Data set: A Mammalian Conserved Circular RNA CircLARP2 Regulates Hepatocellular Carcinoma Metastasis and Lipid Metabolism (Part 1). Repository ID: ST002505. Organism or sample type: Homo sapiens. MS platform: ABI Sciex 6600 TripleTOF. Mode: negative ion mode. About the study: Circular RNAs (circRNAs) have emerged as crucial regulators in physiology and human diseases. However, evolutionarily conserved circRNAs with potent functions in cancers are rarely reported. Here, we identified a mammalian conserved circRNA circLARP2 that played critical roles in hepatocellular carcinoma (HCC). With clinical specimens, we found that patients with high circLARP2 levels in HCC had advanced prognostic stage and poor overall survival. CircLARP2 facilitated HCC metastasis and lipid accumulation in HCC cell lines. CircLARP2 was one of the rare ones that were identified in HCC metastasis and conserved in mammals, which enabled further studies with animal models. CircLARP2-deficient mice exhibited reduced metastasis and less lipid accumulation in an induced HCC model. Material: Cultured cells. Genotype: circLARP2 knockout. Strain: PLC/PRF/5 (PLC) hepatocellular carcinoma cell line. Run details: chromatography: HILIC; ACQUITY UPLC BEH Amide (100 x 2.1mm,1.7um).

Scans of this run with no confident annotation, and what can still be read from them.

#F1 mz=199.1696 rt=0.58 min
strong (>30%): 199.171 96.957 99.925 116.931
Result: Tentative composition C12H23O2-. A better scan would help confirm this. Much of the strong signal is not assigned to this ion.

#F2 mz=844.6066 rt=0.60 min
strong (>30%): 770.569 [C43H81NO8P-]
medium (5-30%): 821.558 281.246 [C18H33O2-] 844.610 [C46H87NO10P- (precursor)] 771.560 [C43H80O9P-] 744.546 112.987 [C4HO4-]
weak (<5%): 61.988
Result: Likely the lipid PC 36:2 (C44H84NO8P, [M+CH3COO]-). Confidence 0.84.

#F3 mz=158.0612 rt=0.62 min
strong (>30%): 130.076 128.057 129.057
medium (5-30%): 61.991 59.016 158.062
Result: Composition C10H8NO-; not identified further. A better scan would help confirm this. Much of the strong signal is not assigned to this ion. The spectrum may be mixed.

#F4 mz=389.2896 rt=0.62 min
strong (>30%): 59.014 [C2H3O2-]
weak (<5%): 128.052
Result: Tentative composition C21H41O6-. A better scan would help confirm this. Confidence 0.89.

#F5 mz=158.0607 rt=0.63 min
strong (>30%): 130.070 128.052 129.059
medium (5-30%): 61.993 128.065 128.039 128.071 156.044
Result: C10H8NO-; most likely C10H9NO as [M-H]-. No structure assigned. Much of the strong signal is not assigned to this ion.

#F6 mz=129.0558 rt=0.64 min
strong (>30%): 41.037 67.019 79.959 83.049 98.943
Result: Composition C6H9O3-; not identified further. Much of the strong signal is not assigned to this ion.

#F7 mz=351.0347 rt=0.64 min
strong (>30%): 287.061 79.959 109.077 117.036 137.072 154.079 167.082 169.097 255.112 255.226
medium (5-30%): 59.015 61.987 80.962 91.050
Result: By mass alone: 109.077 C6H9N2-, 59.015 C2H3O2-.

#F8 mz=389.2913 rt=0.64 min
strong (>30%): 59.013 [C2H3O2-]
medium (5-30%): 371.059 156.997
Result: Tentative composition C21H41O6-. A better scan would help confirm this. Confidence 0.89.

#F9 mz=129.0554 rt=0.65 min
strong (>30%): 67.018 [C4H3O-] 69.033 83.049 [C5H7O-] 84.947
Result: Composition C6H9O3-; not identified further. A better scan would help confirm this. Confidence 0.97.

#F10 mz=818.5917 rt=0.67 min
strong (>30%): 744.553 [C41H79NO8P-]
medium (5-30%): 716.533 764.566 818.584 [C44H85NO10P- (precursor)] 745.554 281.244
weak (<5%): 255.233 [C16H31O2-] 790.566 [C42H81NO10P-]
Result: C44H85NO10P-; most likely C42H82NO8P as [M+CH3COO]-. No structure assigned. Likely class: Glycerophospholipids. Confidence 0.75.

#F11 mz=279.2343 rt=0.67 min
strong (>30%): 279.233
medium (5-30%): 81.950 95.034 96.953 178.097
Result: Tentative composition C18H31O2-. Possibly formed in the source.

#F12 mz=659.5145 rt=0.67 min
strong (>30%): 659.506 [C36H72N2O6P- (precursor)]
medium (5-30%): 129.053 255.244 [C15H31N2O-]
weak (<5%): 61.989 78.958 [O3P-] 168.037 281.249 [C18H33O2-] 283.272 391.209 407.233 [C18H36N2O6P-] 407.256 [C20H40O6P-]
Result: Tentative composition C36H72N2O6P-. A better scan would help confirm this. Confidence 0.77.

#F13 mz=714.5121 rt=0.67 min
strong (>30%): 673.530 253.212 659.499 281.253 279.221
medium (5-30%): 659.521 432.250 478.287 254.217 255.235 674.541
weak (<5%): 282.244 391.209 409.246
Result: Tentative composition C39H73NO8P-.

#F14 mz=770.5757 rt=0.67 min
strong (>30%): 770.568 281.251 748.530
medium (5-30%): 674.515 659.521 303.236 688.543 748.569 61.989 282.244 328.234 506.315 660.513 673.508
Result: Tentative composition C43H81NO8P-. A better scan would help confirm this.

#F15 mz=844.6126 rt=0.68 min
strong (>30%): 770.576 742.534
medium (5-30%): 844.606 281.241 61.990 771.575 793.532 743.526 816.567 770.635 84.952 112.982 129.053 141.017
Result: Tentative composition C46H87NO10P-.

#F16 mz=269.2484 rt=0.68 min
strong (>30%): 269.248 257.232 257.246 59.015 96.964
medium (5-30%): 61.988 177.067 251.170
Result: Composition C17H33O2-; not identified further. A better scan would help confirm this. Much of the strong signal is not assigned to this ion.

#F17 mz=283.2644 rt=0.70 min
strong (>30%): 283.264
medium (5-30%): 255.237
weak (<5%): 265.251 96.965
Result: Composition C18H35O2-; not identified further. A better scan would help confirm this.

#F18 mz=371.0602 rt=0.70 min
strong (>30%): 156.997 [C6H5O3S-] 371.059 [C19H15O6S- (precursor)] 93.033 [C6H5O-]
medium (5-30%): 277.016 353.045 [C19H13O5S-] 79.957
Result: Tentatively 2-[hydroxy-bis(4-hydroxyphenyl)methyl]benzenesulfonic acid, O=S(=O)(O)c1ccccc1C(O)(c1ccc(O)cc1)c1ccc(O)cc1 (C19H16O6S, [M-H]-). Confidence 0.59.
Structure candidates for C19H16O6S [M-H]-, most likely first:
0.59 2-[hydroxy-bis(4-hydroxyphenyl)methyl]benzenesulfonic acid, O=S(=O)(O)c1ccccc1C(O)(c1ccc(O)cc1)c1ccc(O)cc1
0.41 something else

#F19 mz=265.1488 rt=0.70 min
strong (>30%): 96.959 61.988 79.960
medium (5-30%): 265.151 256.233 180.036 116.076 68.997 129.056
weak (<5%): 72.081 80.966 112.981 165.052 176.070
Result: Composition C12H25O4S-; not identified further. A better scan would help confirm this. Much of the strong signal is not assigned to this ion. The spectrum may be mixed.

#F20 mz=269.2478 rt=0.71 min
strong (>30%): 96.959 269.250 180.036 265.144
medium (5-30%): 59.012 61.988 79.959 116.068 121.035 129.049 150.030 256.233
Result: Composition C17H33O2-; not identified further. A better scan would help confirm this. Much of the strong signal is not assigned to this ion.

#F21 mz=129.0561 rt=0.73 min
strong (>30%): 41.003 [C2HO-] 67.018 [C4H3O-] 80.917 83.055
Result: Tentative composition C6H9O3-. Confidence 0.89.

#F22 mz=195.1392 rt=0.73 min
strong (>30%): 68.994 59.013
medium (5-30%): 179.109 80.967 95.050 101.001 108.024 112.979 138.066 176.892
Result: C12H19O2-; most likely C12H20O2 as [M-H]-. No structure assigned. Much of the strong signal is not assigned to this ion.

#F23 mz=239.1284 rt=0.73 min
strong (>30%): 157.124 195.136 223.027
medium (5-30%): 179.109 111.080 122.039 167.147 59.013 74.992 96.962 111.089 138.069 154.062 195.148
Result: Composition C13H19O4-; not identified further. A better scan would help confirm this.

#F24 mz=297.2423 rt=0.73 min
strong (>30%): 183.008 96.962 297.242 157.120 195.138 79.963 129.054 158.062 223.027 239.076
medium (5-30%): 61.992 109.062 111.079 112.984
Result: Tentative composition C18H33O3-. A better scan would help confirm this.

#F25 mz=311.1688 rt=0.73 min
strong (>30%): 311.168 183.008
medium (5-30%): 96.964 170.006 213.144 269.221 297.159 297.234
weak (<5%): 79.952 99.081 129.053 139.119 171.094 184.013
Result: C17H27O3S-; most likely C17H28O3S as [M-H]-. No structure assigned.

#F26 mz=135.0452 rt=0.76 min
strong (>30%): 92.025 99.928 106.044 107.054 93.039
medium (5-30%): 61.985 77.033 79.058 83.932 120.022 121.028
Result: C8H7O2-; most likely C8H8O2 as [M-H]-. No structure assigned. Much of the strong signal is not assigned to this ion.

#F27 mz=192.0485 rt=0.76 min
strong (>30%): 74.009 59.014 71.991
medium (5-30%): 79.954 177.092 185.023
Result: Composition C10H10NOS-; not identified further. A better scan would help confirm this. Much of the strong signal is not assigned to this ion.

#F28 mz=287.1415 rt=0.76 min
strong (>30%): 96.964 137.072 [C7H9N2O-] 91.054 [C7H7-] 117.028 122.049 137.082 149.056 156.070 167.082 [C8H11N2O2-] 169.097 [C8H13N2O2-] 41.999 [CNO-] 61.988 79.955 109.074
Result: Tentative composition C16H19N2O3-. A better scan would help confirm this. Confidence 0.76.

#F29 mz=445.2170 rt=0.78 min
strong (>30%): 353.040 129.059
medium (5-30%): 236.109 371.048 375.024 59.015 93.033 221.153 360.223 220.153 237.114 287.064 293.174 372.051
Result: By mass alone: 59.015 C2H3O2-. The spectrum may be mixed.
